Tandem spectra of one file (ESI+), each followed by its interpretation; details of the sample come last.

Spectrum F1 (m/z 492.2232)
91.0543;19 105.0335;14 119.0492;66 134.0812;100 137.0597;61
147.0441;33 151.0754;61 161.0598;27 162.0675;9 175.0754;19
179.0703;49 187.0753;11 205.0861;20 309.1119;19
Ranked ion formulas (unconfirmed): C25H34NO9+ (score 0.62, explains 95%). The first would be C25H30O9 as [M+NH4]+. If C25H34NO9+: fragments: 205.0861 C12H13O3+, 187.0753 C12H11O2+, 179.0703 C10H11O3+, 175.0754 C11H11O2+, 161.0598 C10H9O2+, 151.0754 C9H11O2+, 147.0441 C9H7O2+, 137.0597 C8H9O2+, 119.0492 C8H7O+, 105.0335 C7H5O+, 91.0543 C7H7+. Retention time: 123 s.

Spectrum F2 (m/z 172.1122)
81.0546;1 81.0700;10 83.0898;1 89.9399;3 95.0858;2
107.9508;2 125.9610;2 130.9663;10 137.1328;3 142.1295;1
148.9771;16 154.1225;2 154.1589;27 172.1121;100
Likely inorganic or metal-containing ion. A better scan would help confirm this. Retention time: 123 s.

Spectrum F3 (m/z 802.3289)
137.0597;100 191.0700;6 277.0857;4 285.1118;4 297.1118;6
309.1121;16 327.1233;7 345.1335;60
Best ion formula, uncertain: C40H52NO16+. Retention time: 127 s.
Assigned peaks: 137.0597 C8H9O2+; 191.0700 C11H11O3+; 285.1118 C17H17O4+; 297.1118 C18H17O4+; 309.1121 C19H17O4+; 327.1233 C19H19O5+; 345.1335 C19H21O6+
Candidates for C40H48O16 [M+NH4]+, with the chance of each: 0.16 COc1cc(C(O)C(CO)Oc2ccc(C(O)C(CO)Oc3ccc(C4Oc5c(OC)cc(C(O)C(O)CO)cc5C4CO)cc3OC)cc2OC)ccc1O (in silico); 0.84 other

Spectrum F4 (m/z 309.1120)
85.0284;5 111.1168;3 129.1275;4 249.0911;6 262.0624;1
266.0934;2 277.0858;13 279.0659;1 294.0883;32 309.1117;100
Best ion formula, uncertain: C19H17O4+. Retention time: 127 s.
Assigned peaks: 85.0284 C4H5O2+; 249.0911 C17H13O2+ loss of C2H4O2; 277.0858 C18H13O3+ loss of CH4O; 294.0883 C18H14O4+•; 309.1117 precursor
Candidates, with the chance of each: 0.07 2-hydroxy-1,7,8-trimethoxypyrene, COc1cc2ccc3cc(O)c(OC)c4ccc(c1OC)c2c34 as [M+H]+; 0.03 COc1cc(-c2cc(CO)cc3cc(OC)c(O)cc23)ccc1O as [M+H-H2O]+; 0.90 other

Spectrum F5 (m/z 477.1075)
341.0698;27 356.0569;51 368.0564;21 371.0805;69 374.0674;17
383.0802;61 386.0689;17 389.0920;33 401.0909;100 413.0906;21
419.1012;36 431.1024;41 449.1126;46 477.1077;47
Losses from the precursor: CO to 449.1126, CH2O2 to 431.1024, CH2O2 + H2O to 413.0906. Ranked ion formulas (unconfirmed): C15H25O17+ (score 0.35, explains 97%); C28H17N2O6+ (score 0.17, explains 97%); C19H25O12S+ (score 0.12, explains 97%). Retention time: 127 s.

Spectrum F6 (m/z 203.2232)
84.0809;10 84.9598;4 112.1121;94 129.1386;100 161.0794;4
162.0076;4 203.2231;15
[M+H]+ of C10H26N4; best candidate, uncertain: Spermine, NCCCNCCCCNCCCN. This spectrum alone may not be enough to confirm it. Retention time: 128 s.
Assigned peaks: 84.0809 C5H10N+ loss of C5H17N3; 129.1386 C7H17N2+ loss of C3H10N2; 203.2231 precursor
Candidates for C10H26N4 [M+H]+, with the chance of each: 0.51 Spermine, NCCCNCCCCNCCCN; 0.49 other

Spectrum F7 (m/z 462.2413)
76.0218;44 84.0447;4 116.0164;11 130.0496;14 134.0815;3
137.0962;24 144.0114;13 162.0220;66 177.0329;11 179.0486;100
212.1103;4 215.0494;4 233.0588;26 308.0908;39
Low-mass fragments fit 130.0496 C5H8NO3+. Ranked ion formulas (unconfirmed): C24H36N3O4S+ (score 0.11, explains 89%). Retention time: 129 s.

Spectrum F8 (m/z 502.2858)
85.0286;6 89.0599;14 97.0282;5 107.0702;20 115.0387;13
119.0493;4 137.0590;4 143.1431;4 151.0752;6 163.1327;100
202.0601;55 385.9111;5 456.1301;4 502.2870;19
Low-mass fragments fit 163.1327 C8H19O3+, 115.0387 C5H7O3+, 107.0702 C4H11O3+, 89.0599 C4H9O2+, 85.0286 C4H5O2+. Retention time: 131 s.

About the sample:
Organism or sample type: Cucumis melo
Instrument: q-exactive
Study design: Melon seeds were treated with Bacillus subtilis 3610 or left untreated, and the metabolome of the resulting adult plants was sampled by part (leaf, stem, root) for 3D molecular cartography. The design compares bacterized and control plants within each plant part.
Time: 45 days plant
Material: stem
Treatment: untreated seeds (control)
Study: Bacterized plants 2 - control and 3610
MassIVE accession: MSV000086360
